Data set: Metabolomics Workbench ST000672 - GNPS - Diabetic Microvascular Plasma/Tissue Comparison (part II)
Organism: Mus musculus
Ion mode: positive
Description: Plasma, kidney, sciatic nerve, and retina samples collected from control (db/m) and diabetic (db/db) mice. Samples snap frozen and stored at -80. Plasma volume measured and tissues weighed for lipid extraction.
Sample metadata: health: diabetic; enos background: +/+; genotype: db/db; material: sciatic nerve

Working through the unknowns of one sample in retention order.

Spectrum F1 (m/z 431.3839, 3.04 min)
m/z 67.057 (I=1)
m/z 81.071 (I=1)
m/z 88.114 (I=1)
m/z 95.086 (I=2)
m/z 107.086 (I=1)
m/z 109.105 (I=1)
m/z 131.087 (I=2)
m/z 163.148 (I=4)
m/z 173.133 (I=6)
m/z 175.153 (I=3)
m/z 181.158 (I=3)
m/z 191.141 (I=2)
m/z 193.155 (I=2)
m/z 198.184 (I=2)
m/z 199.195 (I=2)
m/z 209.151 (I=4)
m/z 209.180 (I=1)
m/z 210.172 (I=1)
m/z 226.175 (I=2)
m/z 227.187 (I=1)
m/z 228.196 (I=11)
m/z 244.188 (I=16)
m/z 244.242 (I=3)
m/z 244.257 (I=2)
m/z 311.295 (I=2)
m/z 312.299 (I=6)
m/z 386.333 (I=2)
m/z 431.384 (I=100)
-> Small ions: 173.133 C13H17+, 163.148 C12H19+, 107.086 C8H11+, 95.086 C7H11+, 81.071 C6H9+.

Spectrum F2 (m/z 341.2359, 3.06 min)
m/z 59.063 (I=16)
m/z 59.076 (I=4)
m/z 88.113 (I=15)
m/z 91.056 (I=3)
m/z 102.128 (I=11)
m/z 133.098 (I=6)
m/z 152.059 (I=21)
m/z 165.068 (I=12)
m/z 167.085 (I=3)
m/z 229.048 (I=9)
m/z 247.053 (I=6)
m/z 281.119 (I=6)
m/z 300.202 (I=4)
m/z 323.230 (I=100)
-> Small ions: 102.128 C6H16N+, 88.113 C5H14N+.

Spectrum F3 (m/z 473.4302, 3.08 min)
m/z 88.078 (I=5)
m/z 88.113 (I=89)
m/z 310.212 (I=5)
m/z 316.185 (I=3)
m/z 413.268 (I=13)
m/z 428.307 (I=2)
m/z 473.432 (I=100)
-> Small ions: 88.113 C5H14N+. Formula candidates: C27H57N2O4+ (score 0.22, explains 36%).

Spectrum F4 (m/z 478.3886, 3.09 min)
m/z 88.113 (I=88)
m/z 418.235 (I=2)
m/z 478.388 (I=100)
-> Tentative composition C29H52NO4+. Estimated probability 0.87.
Peaks:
m/z 88.113 C5H14N+
m/z 478.388 C29H52NO4+ precursor

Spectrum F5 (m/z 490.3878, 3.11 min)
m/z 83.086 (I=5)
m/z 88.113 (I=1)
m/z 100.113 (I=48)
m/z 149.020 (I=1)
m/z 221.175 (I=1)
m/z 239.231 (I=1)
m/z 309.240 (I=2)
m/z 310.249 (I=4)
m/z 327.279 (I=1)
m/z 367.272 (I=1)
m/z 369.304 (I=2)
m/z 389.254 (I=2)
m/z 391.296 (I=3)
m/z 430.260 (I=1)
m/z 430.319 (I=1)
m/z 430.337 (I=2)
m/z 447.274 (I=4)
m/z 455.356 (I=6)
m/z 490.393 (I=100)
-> Tentative composition C30H52NO4+. Likely class: Steroids and steroid derivatives. Estimated probability 0.51.
Peaks:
m/z 83.086 C6H11+
m/z 100.113 C6H14N+
m/z 455.356 C30H47O3+ (H2O + NH3 lost)
m/z 490.393 C30H52NO4+ precursor

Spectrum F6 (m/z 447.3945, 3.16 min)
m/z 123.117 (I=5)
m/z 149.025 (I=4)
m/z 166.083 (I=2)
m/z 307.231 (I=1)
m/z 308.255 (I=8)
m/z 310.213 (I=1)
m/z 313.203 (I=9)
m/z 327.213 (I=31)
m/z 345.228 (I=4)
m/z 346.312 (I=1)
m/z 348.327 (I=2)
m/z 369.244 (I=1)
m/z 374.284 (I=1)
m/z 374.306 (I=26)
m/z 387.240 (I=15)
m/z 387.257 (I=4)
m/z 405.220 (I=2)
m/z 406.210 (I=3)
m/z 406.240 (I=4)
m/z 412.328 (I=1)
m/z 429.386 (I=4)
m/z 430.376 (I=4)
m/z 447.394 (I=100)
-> Tentative composition C28H51N2O2+.

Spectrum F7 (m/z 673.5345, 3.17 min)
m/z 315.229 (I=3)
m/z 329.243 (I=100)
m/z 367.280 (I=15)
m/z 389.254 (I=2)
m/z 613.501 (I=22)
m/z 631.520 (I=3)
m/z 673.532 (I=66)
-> Formula candidates: C37H73N2O8+ (score 0.26, explains 92%).

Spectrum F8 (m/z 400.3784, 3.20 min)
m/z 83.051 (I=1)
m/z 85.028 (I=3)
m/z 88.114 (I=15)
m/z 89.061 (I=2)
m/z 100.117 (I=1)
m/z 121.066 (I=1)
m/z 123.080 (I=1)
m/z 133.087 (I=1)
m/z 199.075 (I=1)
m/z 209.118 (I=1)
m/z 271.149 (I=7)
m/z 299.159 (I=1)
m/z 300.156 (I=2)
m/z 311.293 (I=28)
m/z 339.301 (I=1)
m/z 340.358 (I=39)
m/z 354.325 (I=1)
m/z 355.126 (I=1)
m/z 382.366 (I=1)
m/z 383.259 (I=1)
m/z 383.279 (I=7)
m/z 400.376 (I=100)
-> Mass differences fit C2H4O2 to 340.358. Small ions: 89.061 C4H9O2+, 85.028 C4H5O2+.
